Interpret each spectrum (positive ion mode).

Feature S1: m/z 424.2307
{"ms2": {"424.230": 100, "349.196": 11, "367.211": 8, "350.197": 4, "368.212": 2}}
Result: Ion formula probably C20H35NNaO7+. This ion alone may not settle the call. RT 5.2 min.
Peak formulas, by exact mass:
424.230 = precursor
349.196 = C18H30NaO5+ (C2H5NO2 lost)

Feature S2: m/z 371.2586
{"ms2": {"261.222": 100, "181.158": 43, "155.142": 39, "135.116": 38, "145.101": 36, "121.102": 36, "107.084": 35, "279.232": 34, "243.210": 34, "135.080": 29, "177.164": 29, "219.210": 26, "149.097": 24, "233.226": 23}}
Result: Ion formula probably C24H35O3+. RT 7.0 min.
Peak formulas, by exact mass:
279.232 = C18H31O2+ (C6H4O lost)
261.222 = C18H29O+ (C6H6O2 lost)
243.210 = C18H27+ (C6H8O3 lost)
233.226 = C17H29+ (C7H6O3 lost)
219.210 = C16H27+ (C8H8O3 lost)
181.158 = C12H21O+ (C12H14O2 lost)
177.164 = C13H21+ (C11H14O3 lost)
155.142 = C10H19O+
149.097 = C10H13O+
145.101 = C11H13+
135.116 = C10H15+
135.080 = C9H11O+
121.102 = C9H13+
107.084 = C8H11+

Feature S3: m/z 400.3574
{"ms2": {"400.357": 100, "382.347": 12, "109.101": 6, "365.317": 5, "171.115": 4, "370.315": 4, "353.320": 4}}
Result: Ion formula probably C27H46NO+. A better scan would help confirm this. RT 7.7 min.
Possible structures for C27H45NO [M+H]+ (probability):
CCCCCC1(C#N)CCC2C(CCC3C2CCC2C(OCCC)CCCC23)C1: 0.09
CC(CCCC(C)(C)C#N)C1CCC2C1CCC1C2CCC2CC(O)CCC21C: 0.04
CC(CCC1NC1(C)C)C1CCC2C3=C(CCC21C)C1(C)CCC(O)CC1CC3: 0.03
other: 0.84
Peak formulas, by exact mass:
400.357 = precursor
382.347 = C27H44N+ (H2O lost)
365.317 = C27H41+ (H2O + NH3 lost)
353.320 = C26H41+ (CH5NO lost)
109.101 = C8H13+

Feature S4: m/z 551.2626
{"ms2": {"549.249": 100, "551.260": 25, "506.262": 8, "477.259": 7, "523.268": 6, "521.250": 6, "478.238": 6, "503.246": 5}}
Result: Ranked ion formulas (unconfirmed): C32H39O8+ (100% of fragment height). RT 10.3 min.

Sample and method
Study organism: Homo sapiens
Instrument: maXis
Study: Mattress Dust
Tags: asthma
Accession: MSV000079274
